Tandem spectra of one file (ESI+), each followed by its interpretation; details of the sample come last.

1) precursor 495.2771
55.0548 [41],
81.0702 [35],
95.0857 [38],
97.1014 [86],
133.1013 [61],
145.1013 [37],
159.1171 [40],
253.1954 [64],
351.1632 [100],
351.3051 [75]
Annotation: Ranked ion formulas (unconfirmed): C27H43O6S+ (score 0.68, explains 96%). If C27H43O6S+: main product ions: 351.3051 C26H39+, 351.1632 C19H27O4S+, 253.1954 C19H25+, 159.1171 C12H15+, 145.1013 C11H13+, 133.1013 C10H13+, 97.1014 C7H13+, 95.0857 C7H11+, 81.0702 C6H9+, 55.0548 C4H7+. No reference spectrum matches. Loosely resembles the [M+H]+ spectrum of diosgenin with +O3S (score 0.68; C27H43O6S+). It comes off at 3.1 min.

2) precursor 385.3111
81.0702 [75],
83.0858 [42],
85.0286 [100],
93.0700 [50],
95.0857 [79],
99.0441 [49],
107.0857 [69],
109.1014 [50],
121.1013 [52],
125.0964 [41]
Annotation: Ion formula probably C26H41O2+. Confidence 0.84. It comes off at 3.2 min.
Peaks: 81.0702 C6H9+; 83.0858 C6H11+; 85.0286 C4H5O2+; 93.0700 C7H9+; 95.0857 C7H11+; 99.0441 C5H7O2+; 107.0857 C8H11+; 109.1014 C8H13+; 121.1013 C9H13+; 125.0964 C8H13O+

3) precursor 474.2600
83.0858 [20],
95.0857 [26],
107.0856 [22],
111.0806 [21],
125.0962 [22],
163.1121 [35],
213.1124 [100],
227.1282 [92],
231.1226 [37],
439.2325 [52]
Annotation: Ion formula probably C21H42NNaO7P+. This spectrum alone may not be enough to confirm it. Confidence 0.70. It comes off at 3.2 min.
Peaks: 83.0858 C6H11+; 95.0857 C7H11+; 107.0856 C8H11+; 111.0806 C7H11O+; 125.0962 C8H13O+; 163.1121 C11H15O+; 213.1124 C11H17O4+; 227.1282 C12H19O4+

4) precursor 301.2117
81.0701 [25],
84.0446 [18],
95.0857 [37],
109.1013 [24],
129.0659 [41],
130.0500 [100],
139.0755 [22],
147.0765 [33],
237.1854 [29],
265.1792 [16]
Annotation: [M+H]+ of C15H28N2O4; best candidate, uncertain: Gln-C10:0, CCCCCCCCCC(=O)NC(CCC(N)=O)C(=O)O. Class: Carboxylic acids and derivatives. Confidence 0.55. It comes off at 3.1 min.
Chance of each structure for C15H28N2O4 [M+H]+: 0.55 Gln-C10:0, CCCCCCCCCC(=O)NC(CCC(N)=O)C(=O)O; 0.45 none of these
Peaks: 81.0701 C6H9+; 84.0446 C4H6NO+; 95.0857 C7H11+; 109.1013 C8H13+ (loss of C7H16N2O4); 129.0659 C5H9N2O2+ (loss of C10H20O2); 130.0500 C5H8NO3+ (loss of C10H21NO); 139.0755 C8H11O2+ (loss of C7H18N2O2); 147.0765 C5H11N2O3+ (loss of C10H18O)

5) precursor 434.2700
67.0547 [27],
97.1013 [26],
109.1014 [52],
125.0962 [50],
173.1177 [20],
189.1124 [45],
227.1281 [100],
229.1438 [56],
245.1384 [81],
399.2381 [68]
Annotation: By mass alone: 173.1177 C9H17O3+, 109.1014 C8H13+, 97.1013 C7H13+, 67.0547 C5H7+. Formula: undetermined. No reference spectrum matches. It comes off at 3.2 min.

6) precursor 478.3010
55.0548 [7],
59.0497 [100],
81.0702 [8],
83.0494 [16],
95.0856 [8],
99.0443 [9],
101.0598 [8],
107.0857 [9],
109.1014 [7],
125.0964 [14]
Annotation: Likely formula C23H40O9 ([M+NH4]+, ion C23H44NO9+). Confidence 0.86. It comes off at 3.1 min.
Peaks: 55.0548 C4H7+; 59.0497 C3H7O+; 81.0702 C6H9+; 83.0494 C5H7O+; 95.0856 C7H11+; 99.0443 C5H7O2+; 101.0598 C5H9O2+; 107.0857 C8H11+; 109.1014 C8H13+; 125.0964 C8H13O+

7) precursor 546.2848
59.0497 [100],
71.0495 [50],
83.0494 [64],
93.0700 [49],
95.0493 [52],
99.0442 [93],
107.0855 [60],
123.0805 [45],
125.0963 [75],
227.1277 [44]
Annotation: By mass alone: 107.0855 C8H11+, 93.0700 C7H9+, 83.0494 C5H7O+, 71.0495 C4H7O+, 59.0497 C3H7O+. Ranked ion formulas (unconfirmed): C33H40NO6+ (score 0.34, explains 100%); C26H45NO9P+ (score 0.12, explains 100%). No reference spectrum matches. It comes off at 3.2 min.

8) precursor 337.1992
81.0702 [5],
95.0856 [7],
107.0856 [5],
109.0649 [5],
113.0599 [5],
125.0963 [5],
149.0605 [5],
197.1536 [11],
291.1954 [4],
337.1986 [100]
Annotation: Ranked ion formulas (unconfirmed): C19H29O5+ (score 0.58, explains 91%). If C19H29O5+: assigned ions: 291.1954 C18H27O3+, 197.1536 C12H21O2+, 149.0605 C9H9O2+, 125.0963 C8H13O+, 113.0599 C6H9O2+, 109.0649 C7H9O+, 107.0856 C8H11+, 95.0856 C7H11+, 81.0702 C6H9+. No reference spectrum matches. It comes off at 3.3 min.

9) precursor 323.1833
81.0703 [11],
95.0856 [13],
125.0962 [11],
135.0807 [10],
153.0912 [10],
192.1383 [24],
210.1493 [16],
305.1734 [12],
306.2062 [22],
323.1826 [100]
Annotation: Precursor loses H2O to 305.1734. By mass alone: 95.0856 C7H11+, 81.0703 C6H9+. Formula: undetermined. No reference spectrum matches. It comes off at 3.1 min.

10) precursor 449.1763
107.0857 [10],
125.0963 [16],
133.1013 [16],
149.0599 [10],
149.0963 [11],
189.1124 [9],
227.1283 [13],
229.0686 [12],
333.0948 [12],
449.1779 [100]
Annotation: Ion formula probably C21H30NaO9+. Confidence 0.56. It comes off at 3.3 min.
Peaks: 107.0857 C8H11+; 125.0963 C8H13O+; 133.1013 C10H13+; 149.0599 C9H9O2+; 149.0963 C10H13O+; 189.1124 C9H17O4+; 227.1283 C12H19O4+; 229.0686 C8H14NaO6+; 333.0948 C15H18NaO7+ (loss of C6H12O2); 449.1779 precursor

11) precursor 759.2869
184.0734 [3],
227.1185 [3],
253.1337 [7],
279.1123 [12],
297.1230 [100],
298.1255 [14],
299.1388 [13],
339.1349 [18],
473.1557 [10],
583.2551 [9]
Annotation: Likely formula C39H42N4O12 ([M+H]+, ion C39H43N4O12+). Class: Tetrapyrroles and derivatives. Confidence 0.86. It comes off at 3.1 min.
Peaks: 253.1337 C16H17N2O+; 279.1123 C17H15N2O2+; 297.1230 C17H17N2O3+; 299.1388 C17H19N2O3+; 339.1349 C19H19N2O4+; 473.1557 C23H25N2O9+

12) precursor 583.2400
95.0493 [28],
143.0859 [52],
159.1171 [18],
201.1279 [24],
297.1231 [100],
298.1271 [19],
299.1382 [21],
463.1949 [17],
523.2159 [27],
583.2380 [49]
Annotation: Ion formula probably C26H40NaO13+. A better scan would help confirm this. Confidence 0.66. It comes off at 3.2 min.
Peaks: 95.0493 C6H7O+; 143.0859 C11H11+; 159.1171 C12H15+; 201.1279 C14H17O+; 523.2159 C24H36NaO11+ (loss of C2H4O2); 583.2380 precursor

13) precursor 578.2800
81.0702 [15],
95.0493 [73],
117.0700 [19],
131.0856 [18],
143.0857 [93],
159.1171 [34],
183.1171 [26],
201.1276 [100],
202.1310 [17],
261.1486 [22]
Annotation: Likely formula C26H40O13 ([M+NH4]+, ion C26H44NO13+). Confidence 0.88. It comes off at 3.2 min.
Peaks: 81.0702 C6H9+; 95.0493 C6H7O+; 117.0700 C9H9+; 131.0856 C10H11+; 143.0857 C11H11+; 159.1171 C12H15+; 183.1171 C14H15+; 201.1276 C14H17O+; 261.1486 C16H21O3+

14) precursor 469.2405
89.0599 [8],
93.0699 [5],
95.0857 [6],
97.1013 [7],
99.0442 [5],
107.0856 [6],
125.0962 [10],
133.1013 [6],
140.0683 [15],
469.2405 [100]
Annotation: Ion formula probably C22H38NaO9+. Confidence 0.65. It comes off at 3.2 min.
Peaks: 89.0599 C4H9O2+; 93.0699 C7H9+; 95.0857 C7H11+; 97.1013 C7H13+; 99.0442 C5H7O2+; 107.0856 C8H11+; 125.0962 C8H13O+; 133.1013 C10H13+; 469.2405 precursor

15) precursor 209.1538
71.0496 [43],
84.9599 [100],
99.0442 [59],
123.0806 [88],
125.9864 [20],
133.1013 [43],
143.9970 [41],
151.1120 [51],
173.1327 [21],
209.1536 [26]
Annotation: Likely formula C13H20O2 ([M+H]+, ion C13H21O2+). Confidence 0.79. It comes off at 3.1 min.
Chance of each structure for C13H20O2 [M+H]+: 0.07 CC(=O)C=CC12OC1(C)CCCC2(C)C; 0.06 CC(=O)C=CC1C(C)=CC(O)CC1(C)C; 0.87 none of these
Peaks: 71.0496 C4H7O+ (loss of C9H14O); 99.0442 C5H7O2+ (loss of C8H14); 123.0806 C8H11O+ (loss of C5H10O); 133.1013 C10H13+ (loss of C3H8O2); 151.1120 C10H15O+ (loss of C3H6O); 173.1327 C13H17+ (loss of 2 H2O); 209.1536 precursor

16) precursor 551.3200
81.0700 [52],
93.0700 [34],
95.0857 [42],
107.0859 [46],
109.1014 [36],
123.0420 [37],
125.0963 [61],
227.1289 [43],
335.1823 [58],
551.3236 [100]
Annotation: By mass alone: 109.1014 C8H13+, 107.0859 C8H11+, 95.0857 C7H11+, 93.0700 C7H9+, 81.0700 C6H9+. Formula: undetermined. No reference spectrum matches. It comes off at 3.2 min.

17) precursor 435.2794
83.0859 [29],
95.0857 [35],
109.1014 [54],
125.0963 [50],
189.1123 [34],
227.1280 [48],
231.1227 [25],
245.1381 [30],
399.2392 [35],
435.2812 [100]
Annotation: By mass alone: 109.1014 C8H13+, 95.0857 C7H11+, 83.0859 C6H11+. Formula: undetermined. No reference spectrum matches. It comes off at 3.2 min.

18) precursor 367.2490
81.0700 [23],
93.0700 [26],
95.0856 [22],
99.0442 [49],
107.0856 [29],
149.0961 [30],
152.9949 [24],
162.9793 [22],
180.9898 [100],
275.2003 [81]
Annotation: The ion is C21H35O5+. Confidence 1.00. It comes off at 3.3 min.
Peaks: 81.0700 C6H9+; 93.0700 C7H9+; 95.0856 C7H11+; 99.0442 C5H7O2+; 107.0856 C8H11+; 149.0961 C10H13O+; 275.2003 C18H27O2+ (loss of C3H8O3)

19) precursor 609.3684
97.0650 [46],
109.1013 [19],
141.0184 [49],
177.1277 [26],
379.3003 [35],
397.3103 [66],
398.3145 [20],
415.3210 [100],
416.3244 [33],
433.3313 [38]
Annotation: By mass alone: 109.1013 C8H13+. Formula: undetermined. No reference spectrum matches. It comes off at 3.2 min.

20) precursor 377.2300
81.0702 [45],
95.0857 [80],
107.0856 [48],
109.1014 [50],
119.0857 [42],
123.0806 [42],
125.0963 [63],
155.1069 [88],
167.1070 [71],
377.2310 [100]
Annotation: Ion formula probably C22H33O5+. A better scan would help confirm this. Confidence 0.72. It comes off at 3.2 min.
Peaks: 81.0702 C6H9+; 95.0857 C7H11+; 107.0856 C8H11+; 109.1014 C8H13+; 119.0857 C9H11+; 123.0806 C8H11O+; 125.0963 C8H13O+; 155.1069 C9H15O2+; 167.1070 C10H15O2+; 377.2310 precursor

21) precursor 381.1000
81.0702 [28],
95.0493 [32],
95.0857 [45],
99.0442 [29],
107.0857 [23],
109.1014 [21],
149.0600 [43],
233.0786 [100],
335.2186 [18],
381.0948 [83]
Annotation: By mass alone: 109.1014 C8H13+, 107.0857 C8H11+, 95.0857 C7H11+, 81.0702 C6H9+. Ranked ion formulas (unconfirmed): C12H22NaO12+ (score 0.30, explains 96%). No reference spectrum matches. It comes off at 3.3 min.

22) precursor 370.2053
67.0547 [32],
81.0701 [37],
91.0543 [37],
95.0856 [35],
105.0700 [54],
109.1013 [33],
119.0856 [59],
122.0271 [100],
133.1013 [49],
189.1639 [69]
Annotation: Likely formula C19H31NO4S ([M+H]+, ion C19H32NO4S+). Confidence 0.89. It comes off at 3.3 min.
Chance of each structure for C19H31NO4S [M+H]+: 0.14 CCCCCCCC=CC=CC=CC(CC(=O)O)SCC(N)C(=O)O (in silico); 0.86 none of these
Peaks: 67.0547 C5H7+; 81.0701 C6H9+; 91.0543 C7H7+; 95.0856 C7H11+; 105.0700 C8H9+; 109.1013 C8H13+; 119.0856 C9H11+; 122.0271 C3H8NO2S+; 133.1013 C10H13+; 189.1639 C14H21+ (loss of C5H11NO4S)

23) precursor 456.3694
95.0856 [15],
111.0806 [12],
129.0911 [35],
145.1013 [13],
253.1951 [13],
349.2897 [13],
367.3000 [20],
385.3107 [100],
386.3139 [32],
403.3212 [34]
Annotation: Tentatively CC(O)C(O)CCC(C)C1CCC2C3C(O)CC4CC(O)CCC4(C)C3CC(O)C12C or a related isomer (C26H46O5, [M+NH4]+). Class: Steroids and steroid derivatives. Confidence 0.52. It comes off at 3.2 min.
Chance of each structure for C26H46O5 [M+NH4]+: 0.22 CC(O)C(O)CCC(C)C1CCC2C3C(O)CC4CC(O)CCC4(C)C3CC(O)C12C; 0.13 CC(CCC(O)CCO)C1CCC2C3C(O)CC4CC(O)CCC4(C)C3CC(O)C12C; 0.65 none of these
Peaks: 95.0856 C7H11+; 111.0806 C7H11O+; 129.0911 C7H13O2+; 145.1013 C11H13+; 367.3000 C26H39O+ (loss of H11NO4); 385.3107 C26H41O2+ (loss of H9NO3); 403.3212 C26H43O3+ (loss of 2 H2O + NH3)

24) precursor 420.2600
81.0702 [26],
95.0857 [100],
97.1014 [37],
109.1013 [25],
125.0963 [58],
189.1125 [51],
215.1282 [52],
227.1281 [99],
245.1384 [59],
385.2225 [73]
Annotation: Ion formula probably C20H38NO8+. It comes off at 3.1 min.
Peaks: 81.0702 C6H9+; 95.0857 C7H11+; 97.1014 C7H13+; 109.1013 C8H13+; 125.0963 C8H13O+; 189.1125 C9H17O4+; 215.1282 C11H19O4+; 227.1281 C12H19O4+ (loss of C8H19NO4); 245.1384 C12H21O5+ (loss of C8H17NO3); 385.2225 C20H33O7+ (loss of H2O + NH3)

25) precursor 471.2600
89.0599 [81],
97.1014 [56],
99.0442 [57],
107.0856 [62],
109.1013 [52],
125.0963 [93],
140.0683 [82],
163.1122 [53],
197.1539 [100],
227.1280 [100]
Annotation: Ion formula probably C24H39O9+. A better scan would help confirm this. Confidence 0.84. It comes off at 3.2 min.
Peaks: 89.0599 C4H9O2+; 97.1014 C7H13+; 99.0442 C5H7O2+; 107.0856 C8H11+; 109.1013 C8H13+; 125.0963 C8H13O+; 163.1122 C11H15O+; 197.1539 C12H21O2+; 227.1280 C12H19O4+

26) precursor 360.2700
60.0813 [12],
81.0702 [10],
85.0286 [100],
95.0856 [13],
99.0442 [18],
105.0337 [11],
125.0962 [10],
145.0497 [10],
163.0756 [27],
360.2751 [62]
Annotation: By mass alone: 95.0856 C7H11+, 85.0286 C4H5O2+, 81.0702 C6H9+, 60.0813 C3H10N+. Formula: undetermined. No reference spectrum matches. It comes off at 3.1 min.

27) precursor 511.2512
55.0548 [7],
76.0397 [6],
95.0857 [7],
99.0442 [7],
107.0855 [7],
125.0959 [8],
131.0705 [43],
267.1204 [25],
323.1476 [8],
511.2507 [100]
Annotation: Ion formula probably C24H40NaO10+. Another ion of the same compound would help confirm this. Confidence 0.73. It comes off at 3.1 min.
Peaks: 55.0548 C4H7+; 95.0857 C7H11+; 99.0442 C5H7O2+; 107.0855 C8H11+; 125.0959 C8H13O+; 131.0705 C6H11O3+; 267.1204 C12H20NaO5+; 511.2507 precursor

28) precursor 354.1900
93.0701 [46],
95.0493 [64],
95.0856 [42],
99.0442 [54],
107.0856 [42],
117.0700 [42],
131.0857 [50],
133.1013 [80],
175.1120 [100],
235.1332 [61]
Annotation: Ion formula probably C16H29NNaO6+. Another ion of the same compound would help confirm this. Confidence 0.75. It comes off at 3.1 min.
Peaks: 93.0701 C7H9+; 95.0493 C6H7O+; 95.0856 C7H11+; 99.0442 C5H7O2+; 107.0856 C8H11+; 117.0700 C9H9+; 131.0857 C10H11+; 133.1013 C10H13+; 175.1120 C12H15O+ (loss of C4H14NNaO5); 235.1332 C14H19O3+ (loss of C2H10NNaO3)

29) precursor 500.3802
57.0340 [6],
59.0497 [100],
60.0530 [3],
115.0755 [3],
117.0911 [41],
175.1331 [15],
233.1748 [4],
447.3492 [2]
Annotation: Likely PPG (8), CC(O)COC(C)COC(C)COC(C)COC(C)COC(C)COC(C)COC(C)CO (C24H50O9, [M+NH4]+). Class: Organooxygen compounds. Confidence 0.72. It comes off at 3.1 min.
Chance of each structure for C24H50O9 [M+NH4]+: 0.72 PPG (8), CC(O)COC(C)COC(C)COC(C)COC(C)COC(C)COC(C)COC(C)CO; 0.06 CC(O)COC(C)COC(C)COC(C)COCC(C)OCC(C)OCC(C)OCC(C)O; 0.22 none of these
Peaks: 57.0340 C3H5O+; 59.0497 C3H7O+; 117.0911 C6H13O2+; 175.1331 C9H19O3+; 233.1748 C12H25O4+

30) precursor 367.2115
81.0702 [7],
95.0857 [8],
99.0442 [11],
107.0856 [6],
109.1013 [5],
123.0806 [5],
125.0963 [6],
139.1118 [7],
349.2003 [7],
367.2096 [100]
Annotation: The ion is C20H31O6+. A better scan would help confirm this. Confidence 0.96. It comes off at 3.1 min.
Peaks: 81.0702 C6H9+; 95.0857 C7H11+; 99.0442 C5H7O2+; 107.0856 C8H11+; 109.1013 C8H13+; 123.0806 C8H11O+; 125.0963 C8H13O+; 139.1118 C9H15O+; 349.2003 C20H29O5+ (loss of H2O); 367.2096 precursor

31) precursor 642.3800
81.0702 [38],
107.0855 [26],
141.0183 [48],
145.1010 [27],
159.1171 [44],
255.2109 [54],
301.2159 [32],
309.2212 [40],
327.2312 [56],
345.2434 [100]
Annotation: By mass alone: 159.1171 C12H15+, 145.1010 C11H13+, 107.0855 C8H11+, 81.0702 C6H9+. Ranked ion formulas (unconfirmed): C40H52NO6+ (score 0.18, explains 96%). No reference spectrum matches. It comes off at 3.2 min.

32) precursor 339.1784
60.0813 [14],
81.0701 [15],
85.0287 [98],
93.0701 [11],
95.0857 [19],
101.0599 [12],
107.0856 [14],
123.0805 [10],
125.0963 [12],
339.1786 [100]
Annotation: Likely formula C16H28O6 ([M+Na]+, ion C16H28NaO6+). Another ion of the same compound would help confirm this. Confidence 0.85. It comes off at 3.2 min.
Peaks: 81.0701 C6H9+; 85.0287 C4H5O2+; 93.0701 C7H9+; 95.0857 C7H11+; 101.0599 C5H9O2+; 107.0856 C8H11+; 123.0805 C8H11O+; 125.0963 C8H13O+; 339.1786 precursor

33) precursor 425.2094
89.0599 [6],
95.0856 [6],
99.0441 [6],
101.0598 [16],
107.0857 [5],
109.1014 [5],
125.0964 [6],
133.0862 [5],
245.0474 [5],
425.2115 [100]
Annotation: By mass alone: 109.1014 C8H13+, 107.0857 C8H11+, 95.0856 C7H11+, 89.0599 C4H9O2+. Formula: undetermined. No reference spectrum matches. It comes off at 3.1 min.

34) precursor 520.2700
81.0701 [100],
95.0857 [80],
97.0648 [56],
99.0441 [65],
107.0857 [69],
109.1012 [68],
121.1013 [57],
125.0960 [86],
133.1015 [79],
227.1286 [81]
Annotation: By mass alone: 133.1015 C10H13+, 121.1013 C9H13+, 109.1012 C8H13+, 107.0857 C8H11+, 95.0857 C7H11+, 81.0701 C6H9+. Ranked ion formulas (unconfirmed): C31H38NO6+ (score 0.49, explains 100%). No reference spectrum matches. It comes off at 3.1 min.

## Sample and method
Species: Homo sapiens
Acquired on: Q Exactive
Material: feces
Time: day 6
Extract: ethanol-water (9:1)
Method: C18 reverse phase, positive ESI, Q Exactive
Tags: SEED, untargeted metabolomics, fecal
